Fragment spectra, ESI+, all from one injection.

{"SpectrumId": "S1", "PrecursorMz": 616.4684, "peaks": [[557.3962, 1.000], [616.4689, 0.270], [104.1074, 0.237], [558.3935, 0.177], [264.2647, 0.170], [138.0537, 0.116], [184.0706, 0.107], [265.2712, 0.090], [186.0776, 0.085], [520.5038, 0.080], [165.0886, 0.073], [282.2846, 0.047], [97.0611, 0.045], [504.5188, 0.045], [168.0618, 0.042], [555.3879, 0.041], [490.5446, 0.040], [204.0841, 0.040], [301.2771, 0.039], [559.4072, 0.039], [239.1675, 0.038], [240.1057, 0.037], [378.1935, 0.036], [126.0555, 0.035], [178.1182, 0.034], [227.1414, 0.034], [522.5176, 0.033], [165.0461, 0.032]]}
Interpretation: Fragments: 557.3962 C31H58O6P+, 138.0537 C7H8NO2+, 104.1074 C5H14NO+. Tentative composition C34H67NO6P+. Class: Glycerophospholipids. Confidence 0.74. It comes off at 537 s.

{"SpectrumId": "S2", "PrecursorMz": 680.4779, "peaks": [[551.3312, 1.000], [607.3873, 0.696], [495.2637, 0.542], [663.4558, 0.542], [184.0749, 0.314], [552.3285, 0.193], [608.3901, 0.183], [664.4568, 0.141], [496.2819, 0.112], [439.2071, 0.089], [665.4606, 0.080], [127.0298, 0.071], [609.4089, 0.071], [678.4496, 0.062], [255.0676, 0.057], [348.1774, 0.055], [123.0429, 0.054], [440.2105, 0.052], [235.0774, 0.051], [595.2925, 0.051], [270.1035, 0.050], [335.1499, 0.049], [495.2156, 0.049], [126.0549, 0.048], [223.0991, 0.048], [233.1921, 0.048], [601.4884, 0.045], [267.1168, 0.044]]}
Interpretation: Tentative composition C42H67NO4P+. This scan alone may not settle the call. It comes off at 539 s.

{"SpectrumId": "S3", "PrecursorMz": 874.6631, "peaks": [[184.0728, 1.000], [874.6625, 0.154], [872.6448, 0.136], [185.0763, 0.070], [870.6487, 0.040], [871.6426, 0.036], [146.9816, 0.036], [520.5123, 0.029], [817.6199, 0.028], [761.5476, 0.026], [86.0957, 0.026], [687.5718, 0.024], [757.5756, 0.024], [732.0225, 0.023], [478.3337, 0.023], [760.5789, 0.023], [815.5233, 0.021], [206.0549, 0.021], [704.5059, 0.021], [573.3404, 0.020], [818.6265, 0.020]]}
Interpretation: Tentatively the lipid PC O-44:7 (C52H92NO7P, [M+H]+). This scan alone may not settle the call. Confidence 0.68. It comes off at 548 s.

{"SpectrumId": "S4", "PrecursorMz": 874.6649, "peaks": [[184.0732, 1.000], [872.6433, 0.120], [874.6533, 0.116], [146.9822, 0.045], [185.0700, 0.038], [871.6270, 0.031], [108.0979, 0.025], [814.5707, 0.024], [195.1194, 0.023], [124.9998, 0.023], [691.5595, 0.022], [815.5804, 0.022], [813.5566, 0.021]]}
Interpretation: Tentatively the lipid PC O-44:7 (C52H92NO7P, [M+H]+). This scan alone may not settle the call. Confidence 0.69. It comes off at 552 s.

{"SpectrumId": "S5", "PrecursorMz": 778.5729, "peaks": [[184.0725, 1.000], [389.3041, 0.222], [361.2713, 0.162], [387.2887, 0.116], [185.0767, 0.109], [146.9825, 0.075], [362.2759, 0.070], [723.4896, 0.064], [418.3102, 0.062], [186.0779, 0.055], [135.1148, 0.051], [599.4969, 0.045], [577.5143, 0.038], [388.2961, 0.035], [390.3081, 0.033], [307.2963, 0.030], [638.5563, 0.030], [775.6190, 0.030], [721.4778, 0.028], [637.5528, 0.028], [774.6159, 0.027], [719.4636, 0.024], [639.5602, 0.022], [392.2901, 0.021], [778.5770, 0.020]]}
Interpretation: Tentative composition C45H81NO7P+. It comes off at 557 s.

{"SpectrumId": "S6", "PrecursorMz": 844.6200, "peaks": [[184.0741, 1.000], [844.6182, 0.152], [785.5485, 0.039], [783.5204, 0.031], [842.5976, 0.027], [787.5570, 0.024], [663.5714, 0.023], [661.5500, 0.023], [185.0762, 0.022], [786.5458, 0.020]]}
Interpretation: Tentatively the lipid PC O-42:8 (C50H86NO7P, [M+H]+). This scan alone may not settle the call. Confidence 0.69. It comes off at 557 s.

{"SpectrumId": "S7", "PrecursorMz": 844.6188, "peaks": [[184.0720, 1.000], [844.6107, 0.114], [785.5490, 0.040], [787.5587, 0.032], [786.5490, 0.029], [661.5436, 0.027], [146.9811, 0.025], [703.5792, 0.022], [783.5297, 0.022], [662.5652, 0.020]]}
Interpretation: Tentative composition C48H88NNaO7P+. Confidence 0.52. It comes off at 558 s.

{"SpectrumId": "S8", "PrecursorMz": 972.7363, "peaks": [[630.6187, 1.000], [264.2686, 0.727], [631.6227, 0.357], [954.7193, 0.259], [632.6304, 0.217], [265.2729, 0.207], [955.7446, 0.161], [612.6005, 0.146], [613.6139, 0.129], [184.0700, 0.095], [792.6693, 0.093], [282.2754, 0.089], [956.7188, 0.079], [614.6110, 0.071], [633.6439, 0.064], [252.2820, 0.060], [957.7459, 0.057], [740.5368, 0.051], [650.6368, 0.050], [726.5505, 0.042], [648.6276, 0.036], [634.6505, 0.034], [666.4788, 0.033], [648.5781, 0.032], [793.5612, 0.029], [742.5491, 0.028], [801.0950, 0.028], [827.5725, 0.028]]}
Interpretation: The ion is C54H102NO13+. Confidence 0.99. It comes off at 559 s.

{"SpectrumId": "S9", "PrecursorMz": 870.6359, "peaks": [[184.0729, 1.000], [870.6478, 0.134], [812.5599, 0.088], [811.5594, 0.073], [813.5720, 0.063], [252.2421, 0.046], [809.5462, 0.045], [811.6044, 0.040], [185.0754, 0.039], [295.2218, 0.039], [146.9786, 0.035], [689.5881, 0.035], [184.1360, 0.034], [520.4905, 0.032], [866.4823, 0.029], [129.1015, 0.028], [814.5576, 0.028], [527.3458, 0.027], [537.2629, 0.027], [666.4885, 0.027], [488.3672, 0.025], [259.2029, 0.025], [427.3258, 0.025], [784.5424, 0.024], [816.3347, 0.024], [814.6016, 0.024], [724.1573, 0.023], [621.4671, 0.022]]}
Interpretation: Tentative composition C52H89NO7P+. This scan alone may not settle the call. Confidence 0.73. It comes off at 560 s.

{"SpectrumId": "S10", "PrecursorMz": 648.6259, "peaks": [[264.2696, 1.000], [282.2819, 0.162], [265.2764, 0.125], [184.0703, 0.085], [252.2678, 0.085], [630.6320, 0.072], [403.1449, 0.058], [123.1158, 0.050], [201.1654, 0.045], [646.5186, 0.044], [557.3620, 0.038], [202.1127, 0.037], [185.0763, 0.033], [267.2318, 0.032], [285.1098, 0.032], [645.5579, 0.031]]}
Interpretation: The ion is C42H82NO3+. This scan alone may not settle the call. It comes off at 562 s.

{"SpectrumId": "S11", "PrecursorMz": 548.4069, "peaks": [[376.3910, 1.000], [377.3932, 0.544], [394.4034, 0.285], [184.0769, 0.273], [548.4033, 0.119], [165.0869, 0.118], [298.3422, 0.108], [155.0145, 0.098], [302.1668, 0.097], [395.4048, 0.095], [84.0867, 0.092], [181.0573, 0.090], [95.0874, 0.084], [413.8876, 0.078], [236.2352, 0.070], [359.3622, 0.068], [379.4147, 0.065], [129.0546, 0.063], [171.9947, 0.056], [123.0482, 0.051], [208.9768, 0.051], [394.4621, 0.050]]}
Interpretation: Tentative composition C29H59NO6P+. This scan alone may not settle the call. It comes off at 562 s.

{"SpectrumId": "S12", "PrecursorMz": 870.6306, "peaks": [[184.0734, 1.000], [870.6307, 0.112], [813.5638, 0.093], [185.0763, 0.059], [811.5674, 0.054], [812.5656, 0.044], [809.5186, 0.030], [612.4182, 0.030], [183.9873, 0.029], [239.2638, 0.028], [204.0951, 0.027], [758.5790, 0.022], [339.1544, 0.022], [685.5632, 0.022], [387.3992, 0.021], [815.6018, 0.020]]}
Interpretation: Tentative composition C50H90NNaO7P+. Another ion of the same compound would help confirm this. Confidence 0.52. It comes off at 565 s.

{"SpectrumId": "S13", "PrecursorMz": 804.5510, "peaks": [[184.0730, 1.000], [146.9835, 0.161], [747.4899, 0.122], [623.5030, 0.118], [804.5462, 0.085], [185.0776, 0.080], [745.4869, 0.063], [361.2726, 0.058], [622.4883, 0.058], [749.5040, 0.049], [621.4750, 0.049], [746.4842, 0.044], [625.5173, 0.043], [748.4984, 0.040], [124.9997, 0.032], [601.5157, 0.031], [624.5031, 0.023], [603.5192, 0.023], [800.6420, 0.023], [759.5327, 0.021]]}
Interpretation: Likely formula C46H78NO8P ([M+H]+, ion C46H79NO8P+). Class: Glycerophospholipids. This scan alone may not settle the call. Confidence 0.76. It comes off at 565 s.

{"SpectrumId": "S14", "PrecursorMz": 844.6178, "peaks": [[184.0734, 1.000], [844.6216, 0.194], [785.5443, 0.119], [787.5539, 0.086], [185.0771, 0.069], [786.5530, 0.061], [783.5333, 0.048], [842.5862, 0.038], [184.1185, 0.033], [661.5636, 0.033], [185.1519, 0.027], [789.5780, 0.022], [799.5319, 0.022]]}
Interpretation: Precursor loses C3H9N to 785.5443. Tentative composition C48H88NNaO7P+. Confidence 0.52. It comes off at 565 s.

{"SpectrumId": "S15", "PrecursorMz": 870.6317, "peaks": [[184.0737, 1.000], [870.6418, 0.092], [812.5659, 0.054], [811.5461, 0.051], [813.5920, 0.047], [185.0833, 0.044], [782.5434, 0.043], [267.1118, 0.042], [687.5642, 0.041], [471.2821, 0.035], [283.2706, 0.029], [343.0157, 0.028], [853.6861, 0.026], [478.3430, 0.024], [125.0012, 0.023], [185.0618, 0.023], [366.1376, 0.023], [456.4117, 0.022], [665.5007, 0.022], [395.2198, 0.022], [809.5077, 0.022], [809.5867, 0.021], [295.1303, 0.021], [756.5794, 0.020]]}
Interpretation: Tentative composition C52H89NO7P+. This scan alone may not settle the call. It comes off at 566 s.

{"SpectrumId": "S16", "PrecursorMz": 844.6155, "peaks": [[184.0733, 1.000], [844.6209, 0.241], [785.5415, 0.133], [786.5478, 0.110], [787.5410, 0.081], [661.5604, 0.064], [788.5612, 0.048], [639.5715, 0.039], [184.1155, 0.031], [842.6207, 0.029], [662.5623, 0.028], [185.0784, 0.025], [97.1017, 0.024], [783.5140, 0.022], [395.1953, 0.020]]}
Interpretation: Precursor loses C3H9N to 785.5415. Tentative composition C48H88NNaO7P+. Confidence 0.52. It comes off at 568 s.

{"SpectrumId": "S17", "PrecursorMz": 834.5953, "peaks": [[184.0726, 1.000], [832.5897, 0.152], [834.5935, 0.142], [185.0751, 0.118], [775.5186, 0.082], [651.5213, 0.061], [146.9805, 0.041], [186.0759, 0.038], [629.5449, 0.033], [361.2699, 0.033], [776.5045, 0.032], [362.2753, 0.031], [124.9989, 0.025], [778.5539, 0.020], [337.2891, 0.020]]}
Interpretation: Likely formula C48H84NO8P ([M+H]+, ion C48H85NO8P+). Class: Glycerophospholipids. This scan alone may not settle the call. Confidence 0.90. It comes off at 569 s.

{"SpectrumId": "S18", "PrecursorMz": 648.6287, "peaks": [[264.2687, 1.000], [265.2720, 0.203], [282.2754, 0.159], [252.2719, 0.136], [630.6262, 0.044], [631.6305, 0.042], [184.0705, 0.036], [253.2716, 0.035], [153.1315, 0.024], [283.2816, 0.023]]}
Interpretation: The ion is C42H82NO3+. This scan alone may not settle the call. It comes off at 577 s.

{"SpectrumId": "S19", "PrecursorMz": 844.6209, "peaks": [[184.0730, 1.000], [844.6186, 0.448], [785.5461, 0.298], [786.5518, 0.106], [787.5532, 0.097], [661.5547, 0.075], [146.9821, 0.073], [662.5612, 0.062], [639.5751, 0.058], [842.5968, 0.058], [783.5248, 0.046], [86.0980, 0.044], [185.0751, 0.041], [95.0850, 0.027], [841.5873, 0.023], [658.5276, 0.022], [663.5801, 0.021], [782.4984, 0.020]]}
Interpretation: Precursor loses C3H9N to 785.5461. Tentatively the lipid PC O-42:8 (C50H86NO7P, [M+H]+). This scan alone may not settle the call. Confidence 0.57. It comes off at 578 s.

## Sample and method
Source: Homo sapiens
MS platform: maXis
Study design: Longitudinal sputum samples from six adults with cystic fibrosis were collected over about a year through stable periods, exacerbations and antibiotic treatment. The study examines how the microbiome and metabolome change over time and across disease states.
Run details: material: sputum; clinical group: cystic fibrosis; extract: ethyl acetate and methanol; method: Bruker maXis Impact II, C18 reversed-phase LC-MS/MS
Project: Longitudinal CF Sputum Samples
Keywords: Cystic Fibrosis
Accession: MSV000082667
